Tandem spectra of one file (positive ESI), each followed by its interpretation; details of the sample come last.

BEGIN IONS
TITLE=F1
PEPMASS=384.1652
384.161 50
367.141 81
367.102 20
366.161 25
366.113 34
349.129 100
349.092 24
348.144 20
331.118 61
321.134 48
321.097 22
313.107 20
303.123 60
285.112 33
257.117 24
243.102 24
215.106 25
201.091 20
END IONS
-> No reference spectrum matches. Formula: undetermined. Precursor loses H2O + NH3 to 349.129, 2 H2O to 348.144. RT = 3.7 min

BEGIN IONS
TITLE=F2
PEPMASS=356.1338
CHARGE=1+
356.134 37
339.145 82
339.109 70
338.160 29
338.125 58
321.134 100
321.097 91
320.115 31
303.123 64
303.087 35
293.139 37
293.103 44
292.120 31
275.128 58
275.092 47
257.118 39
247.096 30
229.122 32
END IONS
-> The ion is C16H22NO8+. RT = 3.7 min.
Peaks:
- 356.134 = C16H22NO8+ (precursor)
- 339.109 = C16H19O8+
- 338.125 = C16H20NO7+
- 321.097 = C16H17O7+
- 320.115 = C16H18NO6+
- 303.087 = C16H15O6+
- 293.103 = C15H17O6+
- 275.092 = C15H15O5+
- 247.096 = C14H15O4+
- 229.122 = C15H17O2+

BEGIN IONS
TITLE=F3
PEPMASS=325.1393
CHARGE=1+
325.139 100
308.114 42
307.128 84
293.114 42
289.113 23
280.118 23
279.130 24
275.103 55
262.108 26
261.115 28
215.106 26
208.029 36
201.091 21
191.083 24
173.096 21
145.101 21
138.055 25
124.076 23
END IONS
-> The ion is C15H21N2O6+. This scan alone may not settle the call. RT = 3.7 min.
Peaks:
- 325.139 = C15H21N2O6+ (precursor)
- 308.114 = C15H18NO6+
- 293.114 = C14H17N2O5+
- 280.118 = C14H18NO5+
- 275.103 = C14H15N2O4+
- 262.108 = C14H16NO4+
- 201.091 = C13H13O2+
- 191.083 = C10H11N2O2+
- 173.096 = C12H13O+
- 138.055 = C7H8NO2+
- 124.076 = C7H10NO+

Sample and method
Source given for the study: environmental samples
Instrument: Q Exactive
Preparation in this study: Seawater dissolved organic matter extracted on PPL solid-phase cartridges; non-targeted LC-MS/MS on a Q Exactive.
Run details: setting: California Current Ecosystem, summer 2019; extract: PPL solid-phase extraction; material: seawater dissolved organic matter, PPL extract
Title: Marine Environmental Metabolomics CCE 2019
